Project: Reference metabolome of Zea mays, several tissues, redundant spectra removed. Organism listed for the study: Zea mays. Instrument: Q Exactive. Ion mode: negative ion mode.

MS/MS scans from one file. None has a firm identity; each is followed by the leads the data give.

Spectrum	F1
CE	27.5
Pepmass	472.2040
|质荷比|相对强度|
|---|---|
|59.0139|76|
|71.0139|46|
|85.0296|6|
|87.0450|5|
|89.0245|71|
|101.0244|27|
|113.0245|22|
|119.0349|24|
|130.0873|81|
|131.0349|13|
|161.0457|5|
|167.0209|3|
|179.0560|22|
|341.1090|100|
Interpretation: Fragments with one fitting formula: 161.0457 C6H9O5-, 131.0349 C5H7O4-, 130.0873 C6H12NO2-, 119.0349 C4H7O4-, 113.0245 C5H5O3-, 101.0244 C4H5O3-, 89.0245 C3H5O3-, 87.0450 C4H7O2-, 85.0296 C4H5O2-, 71.0139 C3H3O2-, 59.0139 C2H3O2-. Commonly read as 113.0245 (hexuronic acid or hexose fragment), 89.0245 (lactate), though other structures fit. Formula: undetermined. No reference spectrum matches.

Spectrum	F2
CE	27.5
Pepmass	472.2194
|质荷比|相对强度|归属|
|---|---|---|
|59.0139|27|C2H3O2-|
|71.0138|11|C3H3O2-|
|89.0244|18|C3H5O3-|
|102.0560|62|C4H8NO2-|
|128.0353|65|C5H6NO3-|
|130.0873|100|C6H12NO2-|
|146.0460|23|C5H8NO4-|
|160.0402|6|C9H6NO2-|
|162.0560|15|C9H8NO2-|
|206.0460|4||
|343.1764|7|C17H27O7- (C5H7NO3 lost)|
|428.2296|4||
|454.2097|5||
|472.2181|52|C22H34NO10- precursor|
Interpretation: Best ion formula, uncertain: C22H34NO10-.

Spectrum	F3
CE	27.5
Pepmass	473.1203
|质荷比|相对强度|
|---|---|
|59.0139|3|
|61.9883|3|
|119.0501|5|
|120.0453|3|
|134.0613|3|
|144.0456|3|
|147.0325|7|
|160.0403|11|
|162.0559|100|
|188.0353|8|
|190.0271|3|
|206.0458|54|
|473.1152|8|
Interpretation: Tentative formulas, best first: C22H21N2O10- (96% of fragment height). The first would be C22H22N2O10 as [M-H]-. If C22H21N2O10-: fragments: 206.0458 C10H8NO4-, 188.0353 C10H6NO3-, 162.0559 C9H8NO2-, 160.0403 C9H6NO2-, 119.0501 C8H7O-. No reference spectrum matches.

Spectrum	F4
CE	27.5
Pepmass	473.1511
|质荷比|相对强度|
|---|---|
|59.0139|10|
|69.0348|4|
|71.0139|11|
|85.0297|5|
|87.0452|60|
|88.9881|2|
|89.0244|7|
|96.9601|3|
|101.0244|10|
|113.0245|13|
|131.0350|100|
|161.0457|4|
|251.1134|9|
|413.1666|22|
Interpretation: Fragments with one fitting formula: 131.0350 C5H7O4-, 113.0245 C5H5O3-, 101.0244 C4H5O3-, 89.0244 C3H5O3-, 87.0452 C4H7O2-, 71.0139 C3H3O2-, 59.0139 C2H3O2-. Formula: undetermined. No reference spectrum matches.

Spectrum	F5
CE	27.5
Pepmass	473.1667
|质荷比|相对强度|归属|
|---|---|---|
|59.0138|13|C2H3O2-|
|71.0138|7|C3H3O2-|
|85.0294|3||
|89.0244|7|C3H5O3-|
|101.0242|5|C4H5O3-|
|132.0216|20||
|134.0372|41|C8H6O2-•|
|149.0607|4|C9H9O2-|
|160.0165|100||
|175.0399|97|C10H7O3-|
|176.0459|4||
|193.0505|37|C10H9O4-|
|235.0612|7|C12H11O5-|
|473.1667|78|C21H29O12- precursor|
Interpretation: [M-H]- of C21H30O12; a weak lead is 6-Feruloylglucose 2,3,4-trihydroxy-3-methylbutylglycoside, COc1cc(C=CC(=O)OCC2OC(OCC(O)C(C)(O)CO)C(O)C(O)C2O)ccc1O or something close to it.
Candidates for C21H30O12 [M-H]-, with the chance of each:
  6-Feruloylglucose 2,3,4-trihydroxy-3-methylbutylglycoside, COc1cc(C=CC(=O)OCC2OC(OCC(O)C(C)(O)CO)C(O)C(O)C2O)ccc1O, p=0.07
  COc1cc(C=CC(=O)OCC2OC(OCC(C)(O)C(O)CO)C(O)C(O)C2O)ccc1O (in silico), p=0.03
  other, p=0.90

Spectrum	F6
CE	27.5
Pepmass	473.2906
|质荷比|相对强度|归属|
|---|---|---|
|109.0658|43|C7H9O-|
|132.0214|11||
|133.0294|29|C8H5O2-|
|134.0373|20|C8H6O2-•|
|135.0452|7|C8H7O2-|
|160.0165|63||
|161.0244|13|C9H5O3-|
|175.0400|100|C10H7O3-|
|193.0509|8|C10H9O4-|
|297.2437|16|C18H33O3- (C10H8O3 lost)|
|357.3167|20|C25H41O- (C3O5 lost)|
|385.3470|9||
|429.3376|24||
|473.2908|50|C28H41O6- precursor|
Interpretation: [M-H]- of C28H42O6; a weak lead is COc1cc(C=CC(=O)OCCCCCCCCC=CCCCCCCCC(=O)O)ccc1O or something close to it.
Candidates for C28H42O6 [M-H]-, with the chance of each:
  COc1cc(C=CC(=O)OCCCCCCCCC=CCCCCCCCC(=O)O)ccc1O, p=0.50
  COC(=O)C=CCCCCCCCCCCCCCCOC(=O)C=Cc1ccc(O)c(OC)c1, p=0.10
  other, p=0.40

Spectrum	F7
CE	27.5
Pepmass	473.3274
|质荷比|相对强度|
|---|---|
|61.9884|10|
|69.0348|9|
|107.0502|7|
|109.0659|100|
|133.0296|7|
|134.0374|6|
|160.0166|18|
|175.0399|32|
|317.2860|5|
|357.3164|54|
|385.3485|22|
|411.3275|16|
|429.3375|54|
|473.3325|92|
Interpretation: Mass differences fit CO2 to 429.3375. Tentative formulas, best first: C29H45O5- (86% of fragment height). The first would be C29H46O5 as [M-H]-. If C29H45O5-: peaks explained: 429.3375 C28H45O3-, 411.3275 C28H43O2-, 357.3164 C25H41O-, 175.0399 C10H7O3-, 133.0296 C8H5O2-, 109.0659 C7H9O-, 107.0502 C7H7O-, 69.0348 C4H5O-. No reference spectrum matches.

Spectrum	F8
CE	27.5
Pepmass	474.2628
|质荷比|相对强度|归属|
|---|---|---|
|59.0138|3||
|61.9884|9||
|78.9591|100|O3P-|
|96.9695|8|H2O4P-|
|152.9959|12|C3H6O5P-|
|171.0063|18|C3H8O6P-|
|474.2630|42|C23H41NO7P- precursor|
Interpretation: [M-H]- of C23H42NO7P; a weak lead is GP-NAE 18:3, CCC=CCC=CCC=CCCCCCCCC(=O)NCCOP(=O)(O)OCC(O)CO or something close to it.
Candidates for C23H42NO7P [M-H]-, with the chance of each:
  GP-NAE 18:3, CCC=CCC=CCC=CCCCCCCCC(=O)NCCOP(=O)(O)OCC(O)CO, p=0.57
  CCC=CCC=CCC=CCCCCCCCC(=O)C(CN)OP(=O)(O)OCC(O)CO, p=0.06
  other, p=0.37
